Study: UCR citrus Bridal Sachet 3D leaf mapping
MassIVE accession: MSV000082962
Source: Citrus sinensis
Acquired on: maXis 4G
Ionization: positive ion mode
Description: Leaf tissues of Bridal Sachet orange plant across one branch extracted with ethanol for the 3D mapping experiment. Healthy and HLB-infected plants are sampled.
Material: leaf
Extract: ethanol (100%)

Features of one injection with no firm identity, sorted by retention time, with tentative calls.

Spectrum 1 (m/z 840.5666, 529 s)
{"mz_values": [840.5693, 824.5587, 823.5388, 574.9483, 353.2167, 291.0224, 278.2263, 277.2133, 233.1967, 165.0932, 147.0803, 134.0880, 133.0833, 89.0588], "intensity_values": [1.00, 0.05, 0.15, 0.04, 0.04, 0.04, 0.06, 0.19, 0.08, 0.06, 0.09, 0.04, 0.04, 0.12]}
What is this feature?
Neutral losses: NH3 to 823.5388. Fragments with one fitting formula: 89.0588 C4H9O2+. Often a marker: 89.0588 (polyethylene glycol unit); isomers are possible. No confident formula. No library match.

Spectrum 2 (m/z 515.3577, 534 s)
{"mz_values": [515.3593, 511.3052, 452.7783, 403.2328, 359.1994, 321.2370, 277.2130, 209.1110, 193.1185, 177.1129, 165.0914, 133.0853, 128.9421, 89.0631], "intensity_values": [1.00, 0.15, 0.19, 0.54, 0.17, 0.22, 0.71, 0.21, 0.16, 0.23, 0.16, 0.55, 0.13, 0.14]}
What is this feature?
Tentative composition C28H51O8+.

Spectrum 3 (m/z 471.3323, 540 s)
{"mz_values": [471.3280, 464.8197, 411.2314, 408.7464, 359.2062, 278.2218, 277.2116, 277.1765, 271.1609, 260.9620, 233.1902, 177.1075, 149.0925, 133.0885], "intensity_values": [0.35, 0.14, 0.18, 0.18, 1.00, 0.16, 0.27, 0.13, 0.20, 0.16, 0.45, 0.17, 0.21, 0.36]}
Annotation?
Tentative composition C26H47O7+. A better scan would help confirm this. Some main peaks are unassigned, so the spectrum may be mixed.

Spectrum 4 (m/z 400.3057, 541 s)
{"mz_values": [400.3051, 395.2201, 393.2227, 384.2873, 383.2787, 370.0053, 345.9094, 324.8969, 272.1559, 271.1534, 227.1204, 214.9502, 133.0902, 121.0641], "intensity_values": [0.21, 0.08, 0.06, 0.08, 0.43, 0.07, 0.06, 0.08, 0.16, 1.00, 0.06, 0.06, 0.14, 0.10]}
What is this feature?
Tentative composition C22H42NO5+. (p = 0.87).
Peak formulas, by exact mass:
- 383.2787: C22H39O5+ loss of NH3
- 271.1534: C14H23O5+
- 121.0641: C8H9O+

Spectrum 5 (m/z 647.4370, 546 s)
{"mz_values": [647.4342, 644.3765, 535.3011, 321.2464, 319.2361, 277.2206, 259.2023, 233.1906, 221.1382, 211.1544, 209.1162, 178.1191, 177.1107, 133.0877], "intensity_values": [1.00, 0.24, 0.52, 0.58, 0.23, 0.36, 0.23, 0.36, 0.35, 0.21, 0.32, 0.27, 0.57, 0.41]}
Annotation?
Tentative composition C34H63O11+. A better scan would help confirm this. Some main peaks are unassigned, so the spectrum may be mixed.

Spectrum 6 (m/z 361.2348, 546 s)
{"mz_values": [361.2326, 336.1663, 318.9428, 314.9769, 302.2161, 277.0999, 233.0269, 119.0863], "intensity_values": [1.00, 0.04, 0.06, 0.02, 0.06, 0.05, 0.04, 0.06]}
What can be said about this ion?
Tentative composition C22H33O4+. A better scan would help confirm this.

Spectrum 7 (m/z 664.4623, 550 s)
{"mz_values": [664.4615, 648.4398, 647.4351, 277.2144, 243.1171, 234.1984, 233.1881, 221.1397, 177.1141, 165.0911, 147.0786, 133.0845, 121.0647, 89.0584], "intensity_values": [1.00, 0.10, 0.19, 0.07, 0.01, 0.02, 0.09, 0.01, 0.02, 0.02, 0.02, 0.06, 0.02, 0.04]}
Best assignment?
Tentatively Oxtoxynol-10, CC(C)(C)CC(C)(C)c1ccc(OCCOCCOCCOCCOCCOCCOCCOCCOCCOCCO)cc1 (C34H62O11, [M+NH4]+). (p = 0.58).
Chance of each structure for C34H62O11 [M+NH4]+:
- Oxtoxynol-10, CC(C)(C)CC(C)(C)c1ccc(OCCOCCOCCOCCOCCOCCOCCOCCOCCOCCO)cc1 (0.58)
- CCCCCCCCc1ccc(OCCOCCOCCOCCOCCOCCOCCOCCOCCOCCO)cc1 (0.10)
- CCCCCC(C)(C)c1ccc(OCCOCCOCCOCCOCCOCCOCCOCCOCCOCCO)cc1 (0.04)
- other (0.28)
Peak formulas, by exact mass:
- 664.4615: C34H66NO11+ precursor
- 647.4351: C34H63O11+ loss of NH3
- 277.2144: C18H29O2+
- 243.1171: C19H15+
- 147.0786: C10H11O+
- 121.0647: C8H9O+
- 89.0584: C4H9O2+

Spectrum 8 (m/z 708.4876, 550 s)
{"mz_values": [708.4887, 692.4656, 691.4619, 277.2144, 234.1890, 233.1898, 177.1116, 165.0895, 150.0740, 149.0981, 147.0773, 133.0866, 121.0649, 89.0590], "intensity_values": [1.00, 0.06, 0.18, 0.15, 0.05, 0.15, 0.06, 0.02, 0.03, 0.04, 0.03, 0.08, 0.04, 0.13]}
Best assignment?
Ion C36H70NO12+, likely [M+NH4]+ of C36H66O12; structure open. A better scan would help confirm this. (p = 0.89).
Chance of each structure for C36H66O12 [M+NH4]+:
- Octoxynol-11, CC(C)(C)CC(C)(C)c1ccc(OCCOCCOCCOCCOCCOCCOCCOCCOCCOCCOCCO)cc1 (0.25)
- CCCCCCCCc1ccc(OCCOCCOCCOCCOCCOCCOCCOCCOCCOCCOCCO)cc1 (0.24)
- other (0.51)
Peak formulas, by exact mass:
- 708.4887: C36H70NO12+ precursor
- 691.4619: C36H67O12+ loss of NH3
- 277.2144: C18H29O2+
- 150.0740: C5H12NO4+
- 121.0649: C8H9O+
- 89.0590: C4H9O2+
